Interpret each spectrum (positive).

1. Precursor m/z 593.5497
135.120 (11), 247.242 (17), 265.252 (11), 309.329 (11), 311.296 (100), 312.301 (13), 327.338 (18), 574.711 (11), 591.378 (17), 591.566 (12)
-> Tentative composition C38H73O4+. Class: Fatty Acyls. Confidence 0.87. RT = 10.0 min

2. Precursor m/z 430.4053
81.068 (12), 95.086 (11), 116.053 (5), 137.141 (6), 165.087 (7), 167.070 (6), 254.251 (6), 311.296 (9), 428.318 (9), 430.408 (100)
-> Low-mass fragments fit 95.086 C7H11+. RT = 10.0 min

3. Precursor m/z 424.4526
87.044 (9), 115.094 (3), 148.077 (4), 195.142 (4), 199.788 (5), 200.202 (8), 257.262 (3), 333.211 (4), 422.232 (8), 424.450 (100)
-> Tentative composition C28H58NO+. A better scan would help confirm this. RT = 10.0 min

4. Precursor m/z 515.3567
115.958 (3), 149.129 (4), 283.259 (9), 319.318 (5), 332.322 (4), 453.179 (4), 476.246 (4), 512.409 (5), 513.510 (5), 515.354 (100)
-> Tentative composition C28H51O8+. A better scan would help confirm this. RT = 10.1 min

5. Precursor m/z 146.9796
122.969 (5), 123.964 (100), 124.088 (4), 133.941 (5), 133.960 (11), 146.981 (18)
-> Reads as inorganic or metal-containing ion. Confidence 0.80. RT = 10.1 min

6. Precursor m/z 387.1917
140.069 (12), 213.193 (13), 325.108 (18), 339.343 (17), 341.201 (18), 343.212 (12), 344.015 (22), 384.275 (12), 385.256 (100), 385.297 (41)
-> Tentative composition C21H27N2O5+. A better scan would help confirm this. RT = 10.2 min

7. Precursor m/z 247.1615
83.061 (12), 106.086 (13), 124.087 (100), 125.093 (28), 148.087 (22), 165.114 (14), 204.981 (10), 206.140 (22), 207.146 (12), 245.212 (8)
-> Low-mass fragments fit 106.086 C4H12NO2+. RT = 10.2 min

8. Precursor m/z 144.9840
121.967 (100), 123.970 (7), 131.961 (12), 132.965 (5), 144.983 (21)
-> Tentative composition C5H2N2NaS+. A better scan would help confirm this. Some main peaks are unassigned, so the spectrum may be mixed. RT = 10.3 min

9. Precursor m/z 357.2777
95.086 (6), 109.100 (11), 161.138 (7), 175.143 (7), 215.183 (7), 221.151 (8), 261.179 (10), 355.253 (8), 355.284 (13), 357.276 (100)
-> Ion formula C24H37O2+; adduct and structure open. A better scan would help confirm this. RT = 10.3 min

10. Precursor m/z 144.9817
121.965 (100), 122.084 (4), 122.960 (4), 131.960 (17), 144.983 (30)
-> Tentative composition C2H7ClO3P+. Some main peaks are unassigned, so the spectrum may be mixed. RT = 10.3 min

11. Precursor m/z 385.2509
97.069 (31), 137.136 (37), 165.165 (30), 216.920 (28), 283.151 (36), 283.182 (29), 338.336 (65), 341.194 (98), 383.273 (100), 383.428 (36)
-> Tentative composition C20H37N2O3S+. A better scan would help confirm this. Some main peaks are unassigned, so the spectrum may be mixed. RT = 10.4 min

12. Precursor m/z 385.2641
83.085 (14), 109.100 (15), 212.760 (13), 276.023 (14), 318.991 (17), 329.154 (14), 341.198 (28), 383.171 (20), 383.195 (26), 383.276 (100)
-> Low-mass fragments fit 109.100 C8H13+, 83.085 C6H11+. RT = 10.4 min

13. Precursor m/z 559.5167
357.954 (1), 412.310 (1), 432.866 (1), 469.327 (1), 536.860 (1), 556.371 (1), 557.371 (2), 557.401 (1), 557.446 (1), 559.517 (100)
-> Tentative composition C34H68N2NaO2+. Another ion of the same compound would help confirm this. RT = 10.5 min

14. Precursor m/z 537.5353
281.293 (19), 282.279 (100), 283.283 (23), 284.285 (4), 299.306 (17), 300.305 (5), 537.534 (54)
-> Peaks explained: 282.279 C18H36NO+, 281.293 C18H37N2+. Tentatively N-[2-(hexadecanoylamino)ethyl]hexadecanamide, CCCCCCCCCCCCCCCC(=O)NCCNC(=O)CCCCCCCCCCCCCCC or a related isomer (C34H68N2O2, [M+H]+). Class: Fatty Acyls. Confidence 0.68. RT = 10.5 min.
Candidates for C34H68N2O2 [M+H]+, with the chance of each: N-[2-(hexadecanoylamino)ethyl]hexadecanamide, CCCCCCCCCCCCCCCC(=O)NCCNC(=O)CCCCCCCCCCCCCCC (68%); something else (32%)

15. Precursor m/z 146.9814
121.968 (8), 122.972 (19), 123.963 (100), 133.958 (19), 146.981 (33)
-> Reads as inorganic or metal-containing ion. Confidence 0.80. RT = 10.5 min

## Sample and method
Sample origin: Homo sapiens
Mass spectrometer: maXis
Study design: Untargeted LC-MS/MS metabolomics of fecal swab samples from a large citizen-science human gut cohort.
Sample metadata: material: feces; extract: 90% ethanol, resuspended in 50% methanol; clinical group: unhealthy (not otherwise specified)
Project: AmericanGut3K dataset
